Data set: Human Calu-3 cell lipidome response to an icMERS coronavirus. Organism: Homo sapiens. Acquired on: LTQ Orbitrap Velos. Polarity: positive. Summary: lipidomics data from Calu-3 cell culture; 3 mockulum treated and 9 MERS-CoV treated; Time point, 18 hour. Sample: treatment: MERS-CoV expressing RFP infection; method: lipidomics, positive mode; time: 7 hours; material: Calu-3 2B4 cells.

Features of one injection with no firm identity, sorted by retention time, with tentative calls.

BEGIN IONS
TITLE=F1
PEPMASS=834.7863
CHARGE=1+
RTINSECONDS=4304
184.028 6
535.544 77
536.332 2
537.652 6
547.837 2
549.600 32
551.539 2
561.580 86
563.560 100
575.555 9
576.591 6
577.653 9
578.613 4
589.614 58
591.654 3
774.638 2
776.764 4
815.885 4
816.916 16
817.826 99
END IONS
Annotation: Tentative composition C53H104NO5+.

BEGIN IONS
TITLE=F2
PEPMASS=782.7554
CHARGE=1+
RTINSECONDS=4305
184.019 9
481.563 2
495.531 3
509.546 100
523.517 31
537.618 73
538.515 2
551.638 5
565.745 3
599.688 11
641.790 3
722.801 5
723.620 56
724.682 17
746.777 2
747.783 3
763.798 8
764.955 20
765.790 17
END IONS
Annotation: Tentative composition C49H100NO5+.

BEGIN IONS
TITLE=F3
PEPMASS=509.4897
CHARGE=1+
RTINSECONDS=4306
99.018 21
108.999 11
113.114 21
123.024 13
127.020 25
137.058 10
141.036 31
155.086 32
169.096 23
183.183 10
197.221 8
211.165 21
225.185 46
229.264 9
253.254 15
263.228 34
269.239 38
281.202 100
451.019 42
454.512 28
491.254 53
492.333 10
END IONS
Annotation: Tentative composition C33H65O3+. A better scan would help confirm this. Much of the strong signal is not assigned to this ion.

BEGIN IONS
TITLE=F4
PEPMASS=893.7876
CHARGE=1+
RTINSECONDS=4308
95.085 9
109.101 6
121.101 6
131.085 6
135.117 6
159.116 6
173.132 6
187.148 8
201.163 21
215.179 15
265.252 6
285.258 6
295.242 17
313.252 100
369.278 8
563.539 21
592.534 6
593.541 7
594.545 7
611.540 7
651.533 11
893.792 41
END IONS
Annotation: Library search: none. No formula scored well. Fragments with one fitting formula: 173.132 C13H17+, 159.116 C12H15+, 135.117 C10H15+, 131.085 C10H11+, 121.101 C9H13+, 109.101 C8H13+, 95.085 C7H11+.

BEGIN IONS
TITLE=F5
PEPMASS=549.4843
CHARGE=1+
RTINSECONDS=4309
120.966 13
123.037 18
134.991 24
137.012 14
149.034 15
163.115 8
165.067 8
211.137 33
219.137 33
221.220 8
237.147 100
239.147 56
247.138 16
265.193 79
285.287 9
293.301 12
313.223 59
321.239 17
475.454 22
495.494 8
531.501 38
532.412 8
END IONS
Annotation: The ion is C35H65O4+. A better scan would help confirm this.

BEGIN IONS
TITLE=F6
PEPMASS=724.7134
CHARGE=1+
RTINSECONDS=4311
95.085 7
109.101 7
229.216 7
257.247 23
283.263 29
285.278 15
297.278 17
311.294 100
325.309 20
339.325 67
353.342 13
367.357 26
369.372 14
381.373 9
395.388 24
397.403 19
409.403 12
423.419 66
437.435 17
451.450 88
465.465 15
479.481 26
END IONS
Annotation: [M+NH4]+ of C46H90O4; a weak lead is 2-hexadecanoyloxytetradecyl hexadecanoate, CCCCCCCCCCCCCCCC(=O)OCC(CCCCCCCCCCCC)OC(=O)CCCCCCCCCCCCCCC or something close to it. Estimated probability 0.51.
Peak formulas, by exact mass: 479.481 = C32H63O2+ | 465.465 = C31H61O2+ | 451.450 = C30H59O2+ | 437.435 = C29H57O2+ | 423.419 = C28H55O2+ | 409.403 = C27H53O2+ | 397.403 = C26H53O2+ | 395.388 = C26H51O2+ | 381.373 = C25H49O2+ | 369.372 = C24H49O2+ | 367.357 = C24H47O2+ | 353.342 = C23H45O2+ | 339.325 = C22H43O2+ | 325.309 = C21H41O2+ | 311.294 = C20H39O2+ | 297.278 = C19H37O2+ | 285.278 = C18H37O2+ | 283.263 = C18H35O2+ | 257.247 = C16H33O2+ | 229.216 = C14H29O2+ | 109.101 = C8H13+ | 95.085 = C7H11+

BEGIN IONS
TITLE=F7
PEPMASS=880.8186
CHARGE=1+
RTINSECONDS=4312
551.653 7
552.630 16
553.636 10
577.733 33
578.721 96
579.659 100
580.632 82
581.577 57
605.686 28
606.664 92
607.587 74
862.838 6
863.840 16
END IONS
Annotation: Tentative composition C55H108NO6+. What was isolated is the M+2 isotope of that ion.

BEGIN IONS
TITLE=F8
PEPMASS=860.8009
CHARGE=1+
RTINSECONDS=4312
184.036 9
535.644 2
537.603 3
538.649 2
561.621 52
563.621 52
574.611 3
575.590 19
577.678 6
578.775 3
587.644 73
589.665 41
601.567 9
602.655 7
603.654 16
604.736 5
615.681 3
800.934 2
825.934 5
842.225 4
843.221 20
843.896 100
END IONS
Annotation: Tentative composition C55H106NO5+. A better scan would help confirm this.

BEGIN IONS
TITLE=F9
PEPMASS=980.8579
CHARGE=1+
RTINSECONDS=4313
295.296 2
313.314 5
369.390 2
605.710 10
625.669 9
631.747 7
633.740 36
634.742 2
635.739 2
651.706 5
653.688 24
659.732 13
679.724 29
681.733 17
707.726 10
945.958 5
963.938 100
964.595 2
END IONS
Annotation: Tentative composition C63H114NO6+.

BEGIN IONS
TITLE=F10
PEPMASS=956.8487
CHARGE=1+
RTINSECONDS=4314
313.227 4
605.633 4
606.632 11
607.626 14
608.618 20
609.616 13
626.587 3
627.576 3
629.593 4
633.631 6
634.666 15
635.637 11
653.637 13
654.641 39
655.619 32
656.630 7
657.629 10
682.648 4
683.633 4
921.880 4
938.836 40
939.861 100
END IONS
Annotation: Tentative composition C61H112NO6+. What was isolated is the M+2 isotope of that ion.

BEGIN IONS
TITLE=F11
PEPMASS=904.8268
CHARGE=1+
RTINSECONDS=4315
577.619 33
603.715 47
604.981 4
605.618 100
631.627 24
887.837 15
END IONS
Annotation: The ion is C57H110NO6+. A better scan would help confirm this.

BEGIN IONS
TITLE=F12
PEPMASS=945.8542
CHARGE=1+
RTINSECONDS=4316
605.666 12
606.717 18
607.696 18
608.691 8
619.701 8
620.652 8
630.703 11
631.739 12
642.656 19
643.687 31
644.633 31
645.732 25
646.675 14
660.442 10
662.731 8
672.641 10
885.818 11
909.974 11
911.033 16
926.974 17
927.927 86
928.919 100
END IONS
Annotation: The ion is C59H113N2O6+. This ion alone may not settle the call.

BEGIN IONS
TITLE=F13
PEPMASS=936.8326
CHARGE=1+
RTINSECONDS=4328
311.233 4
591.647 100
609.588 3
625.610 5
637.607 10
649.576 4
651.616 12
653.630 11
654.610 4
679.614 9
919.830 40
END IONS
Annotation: Tentative composition C61H110NO5+.

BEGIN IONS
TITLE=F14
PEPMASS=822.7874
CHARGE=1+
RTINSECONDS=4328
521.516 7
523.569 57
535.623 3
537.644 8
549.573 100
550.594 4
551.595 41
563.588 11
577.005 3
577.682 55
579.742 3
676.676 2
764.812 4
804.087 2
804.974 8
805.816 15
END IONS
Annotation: Tentative composition C52H104NO5+. A better scan would help confirm this.

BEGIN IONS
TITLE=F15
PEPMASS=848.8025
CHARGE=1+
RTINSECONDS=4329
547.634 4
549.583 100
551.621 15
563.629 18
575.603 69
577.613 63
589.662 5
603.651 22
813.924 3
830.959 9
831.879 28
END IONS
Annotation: Tentative composition C54H106NO5+. A better scan would help confirm this. Estimated probability 0.77.
Peak formulas, by exact mass: 589.662 = C42H85+

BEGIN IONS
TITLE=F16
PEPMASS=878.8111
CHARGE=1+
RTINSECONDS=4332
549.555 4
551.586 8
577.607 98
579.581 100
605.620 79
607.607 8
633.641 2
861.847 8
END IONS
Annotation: Tentative composition C55H108NO6+. A better scan would help confirm this.

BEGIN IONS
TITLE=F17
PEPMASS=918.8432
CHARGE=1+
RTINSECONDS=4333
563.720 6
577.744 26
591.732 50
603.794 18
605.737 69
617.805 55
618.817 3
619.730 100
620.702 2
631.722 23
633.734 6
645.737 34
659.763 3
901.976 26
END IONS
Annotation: Tentative composition C58H112NO6+.

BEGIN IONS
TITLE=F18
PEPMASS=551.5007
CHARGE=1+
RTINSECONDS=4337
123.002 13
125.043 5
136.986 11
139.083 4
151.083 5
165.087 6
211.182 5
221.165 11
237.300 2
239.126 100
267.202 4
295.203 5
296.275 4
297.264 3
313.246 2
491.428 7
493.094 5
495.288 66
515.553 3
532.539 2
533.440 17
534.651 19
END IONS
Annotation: The ion is C35H67O4+. A better scan would help confirm this.

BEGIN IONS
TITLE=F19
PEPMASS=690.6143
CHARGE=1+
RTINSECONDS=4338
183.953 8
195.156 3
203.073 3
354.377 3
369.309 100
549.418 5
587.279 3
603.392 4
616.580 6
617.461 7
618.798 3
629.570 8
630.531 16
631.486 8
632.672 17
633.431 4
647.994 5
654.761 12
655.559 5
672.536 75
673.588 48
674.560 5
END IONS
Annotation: Tentative composition C47H80NO2+.

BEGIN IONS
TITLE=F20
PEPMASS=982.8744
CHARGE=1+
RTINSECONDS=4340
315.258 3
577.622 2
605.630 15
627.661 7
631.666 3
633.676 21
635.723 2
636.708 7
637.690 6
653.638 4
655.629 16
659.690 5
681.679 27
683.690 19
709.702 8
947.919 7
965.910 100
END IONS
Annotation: Tentative composition C63H116NO6+. Much of the strong signal is not assigned to this ion.

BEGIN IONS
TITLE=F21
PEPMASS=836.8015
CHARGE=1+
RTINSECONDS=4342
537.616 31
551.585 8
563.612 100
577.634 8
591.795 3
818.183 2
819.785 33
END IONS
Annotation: Tentative composition C53H106NO5+.
Peak formulas, by exact mass: 563.612 = C39H79O+

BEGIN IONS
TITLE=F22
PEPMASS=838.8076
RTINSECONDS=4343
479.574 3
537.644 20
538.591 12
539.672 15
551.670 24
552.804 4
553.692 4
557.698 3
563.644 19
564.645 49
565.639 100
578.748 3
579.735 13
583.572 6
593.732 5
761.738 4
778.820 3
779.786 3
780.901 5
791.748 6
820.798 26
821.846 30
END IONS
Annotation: Tentative composition C53H106NO5+. What was isolated is the M+2 isotope of that ion.
